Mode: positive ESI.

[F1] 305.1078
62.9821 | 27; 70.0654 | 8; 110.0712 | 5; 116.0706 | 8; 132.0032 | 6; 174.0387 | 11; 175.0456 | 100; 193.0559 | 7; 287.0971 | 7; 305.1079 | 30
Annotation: By mass alone: 116.0706 C5H10NO2+, 110.0712 C5H8N3+, 70.0654 C4H8N+. Ranked ion formulas (unconfirmed): C12H22N2O3PS+ 0.10. tR 33 s.

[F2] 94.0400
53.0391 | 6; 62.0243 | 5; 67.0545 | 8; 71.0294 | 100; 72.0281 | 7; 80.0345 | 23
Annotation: By mass alone: 53.0391 C4H5+. tR 35 s.

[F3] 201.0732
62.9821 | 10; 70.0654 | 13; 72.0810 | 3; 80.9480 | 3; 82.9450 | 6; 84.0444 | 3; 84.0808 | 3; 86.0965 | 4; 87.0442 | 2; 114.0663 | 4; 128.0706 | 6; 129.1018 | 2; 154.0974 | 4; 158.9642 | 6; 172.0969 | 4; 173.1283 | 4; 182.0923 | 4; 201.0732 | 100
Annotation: By mass alone: 128.0706 C6H10NO2+, 87.0442 C4H7O2+, 84.0444 C4H6NO+, 70.0654 C4H8N+. Commonly read as 84.0444 (glutamate or glutamine fragment), 70.0654 (proline immonium), though other structures fit. tR 31 s.

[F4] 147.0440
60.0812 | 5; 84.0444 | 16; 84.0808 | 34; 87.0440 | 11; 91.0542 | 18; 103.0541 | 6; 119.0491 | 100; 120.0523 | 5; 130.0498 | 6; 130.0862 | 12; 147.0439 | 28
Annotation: Precursor loses CO to 119.0491. By mass alone: 103.0541 C8H7+, 91.0542 C7H7+, 84.0808 C5H10N+, 84.0444 C4H6NO+. Commonly read as 91.0542 (benzyl or tropylium), 84.0808 (lysine or pipecolate immonium), 84.0444 (glutamate or glutamine fragment), though other structures fit. tR 29 s.

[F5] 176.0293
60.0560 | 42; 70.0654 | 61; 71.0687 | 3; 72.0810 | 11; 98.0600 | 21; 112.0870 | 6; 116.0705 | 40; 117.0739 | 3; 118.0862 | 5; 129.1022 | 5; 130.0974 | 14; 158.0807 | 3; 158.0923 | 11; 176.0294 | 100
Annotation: Not annotated. tR 28 s.

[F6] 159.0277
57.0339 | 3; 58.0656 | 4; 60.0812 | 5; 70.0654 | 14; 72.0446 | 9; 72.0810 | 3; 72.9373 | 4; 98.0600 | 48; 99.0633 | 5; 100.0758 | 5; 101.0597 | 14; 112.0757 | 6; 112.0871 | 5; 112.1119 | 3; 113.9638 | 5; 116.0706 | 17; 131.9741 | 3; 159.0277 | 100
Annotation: Composition C5H4N4NaO+; not identified further. Another ion of the same compound would help confirm this. tR 28 s.

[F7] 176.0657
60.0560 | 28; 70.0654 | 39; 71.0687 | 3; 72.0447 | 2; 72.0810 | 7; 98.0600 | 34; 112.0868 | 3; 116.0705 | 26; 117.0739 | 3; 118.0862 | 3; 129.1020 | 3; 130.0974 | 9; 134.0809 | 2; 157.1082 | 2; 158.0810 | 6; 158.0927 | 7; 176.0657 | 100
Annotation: By mass alone: 98.0600 C5H8NO+, 72.0447 C3H6NO+. tR 29 s.

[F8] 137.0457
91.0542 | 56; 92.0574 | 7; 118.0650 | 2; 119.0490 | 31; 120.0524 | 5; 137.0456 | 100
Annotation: Composition C5H5N4O+; not identified further. tR 28 s.

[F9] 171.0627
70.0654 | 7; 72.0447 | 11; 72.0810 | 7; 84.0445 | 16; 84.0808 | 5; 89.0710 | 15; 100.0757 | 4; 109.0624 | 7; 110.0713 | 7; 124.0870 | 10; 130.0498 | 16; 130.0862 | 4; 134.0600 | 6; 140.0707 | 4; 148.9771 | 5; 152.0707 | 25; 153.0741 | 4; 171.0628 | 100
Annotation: By mass alone: 130.0498 C5H8NO3+, 110.0713 C5H8N3+, 89.0710 C3H9N2O+. Commonly read as 110.0713 (histidine immonium), though other structures fit. tR 31 s.

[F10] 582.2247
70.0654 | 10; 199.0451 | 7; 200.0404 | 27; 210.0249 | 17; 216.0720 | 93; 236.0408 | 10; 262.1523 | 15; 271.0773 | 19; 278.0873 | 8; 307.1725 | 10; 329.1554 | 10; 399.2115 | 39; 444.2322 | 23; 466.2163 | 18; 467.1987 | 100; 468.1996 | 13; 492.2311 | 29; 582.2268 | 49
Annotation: By mass alone: 70.0654 C4H8N+. tR 36 s.

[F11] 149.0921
68.0498 | 8 C4H6N+ loss of CH7NO3; 70.0654 | 100 C4H8N+ loss of CH5NO3; 84.0445 | 9 C4H6NO+ loss of CH7NO2; 86.0601 | 46 C4H8NO+ loss of CH5NO2; 114.0549 | 42 C5H8NO2+ loss of H2O + NH3; 116.0705 | 59; 131.0814 | 34 C5H11N2O2+ loss of H2O; 132.0654 | 8 C5H10NO3+ loss of NH3
Annotation: [M+H]+ of C5H12N2O3; best candidate, uncertain: NC(CCCNO)C(=O)O. tR 35 s.
Structure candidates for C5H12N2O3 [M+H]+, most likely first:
  0.64 NC(CCCNO)C(=O)O
  0.36 other

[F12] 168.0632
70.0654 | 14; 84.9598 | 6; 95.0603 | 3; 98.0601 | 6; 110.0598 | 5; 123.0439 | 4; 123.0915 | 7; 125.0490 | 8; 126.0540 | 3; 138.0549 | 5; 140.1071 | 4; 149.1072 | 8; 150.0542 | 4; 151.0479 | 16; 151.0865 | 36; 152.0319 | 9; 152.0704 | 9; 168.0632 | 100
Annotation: Composition C6H11NNaO3+; not identified further. Another ion of the same compound would help confirm this. tR 30 s.

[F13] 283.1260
70.0654 | 4 C4H8N+; 110.0712 | 5; 135.0416 | 12 C6H8NaO2+; 136.0367 | 4 C5H7NNaO2+; 136.0757 | 4 C8H10NO+; 150.0774 | 2; 152.0566 | 16; 153.0519 | 13 C6H10NaO3+; 153.0635 | 6 C5H10N2NaO2+; 154.0473 | 13 C5H9NNaO3+; 164.9304 | 13; 170.0424 | 3 C5H9NNaO4+; 170.0921 | 7; 171.0740 | 5 C5H12N2NaO3+; 226.0450 | 11; 238.1050 | 6 C10H17NNaO4+ loss of CH3NO; 266.0990 | 2 C11H17NNaO5+ loss of NH3; 283.1258 | 100 C11H20N2NaO5+ precursor
Annotation: Tentative composition C11H20N2NaO5+. A better scan would help confirm this. tR 31 s.

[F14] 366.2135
70.0654 | 31 C4H8N+; 110.0712 | 34 C5H8N3+; 156.0768 | 100 C6H10N3O2+; 183.1491 | 16 C10H19N2O+; 269.1604 | 5 C12H21N4O3+ loss of C5H7NO; 366.2127 | 12 C17H28N5O4+ precursor
Annotation: [M+H]+ of C17H27N5O4; a weak lead is CC(C)CC(NC(=O)C1CCCN1)C(=O)NC(Cc1cnc[nH]1)C(=O)O or something close to it. Likely class: Carboxylic acids and derivatives. tR 34 s.
Structure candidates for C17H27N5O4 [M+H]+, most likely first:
  0.24 CC(C)CC(NC(=O)C1CCCN1)C(=O)NC(Cc1cnc[nH]1)C(=O)O
  0.08 CCC(C)C(NC(=O)C1CCCN1)C(=O)NC(Cc1cnc[nH]1)C(=O)O
  0.68 other

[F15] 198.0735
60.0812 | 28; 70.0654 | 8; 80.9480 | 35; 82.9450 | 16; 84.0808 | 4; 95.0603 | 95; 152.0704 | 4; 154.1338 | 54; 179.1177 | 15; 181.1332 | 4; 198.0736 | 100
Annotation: Tentative composition C7H13NNaO4+. The call may need more than this one scan. Some main peaks are unassigned, so the spectrum may be mixed. tR 32 s.

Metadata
Organism: Escherichia coli
Acquired on: Q Exactive
Preparation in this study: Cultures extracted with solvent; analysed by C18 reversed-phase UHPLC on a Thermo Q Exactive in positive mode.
Method: C18 RP-UHPLC positive, Q Exactive
Data set: cheese cultures - Jan 2018
Tags: cheese, bacteria, fungi, untargeted
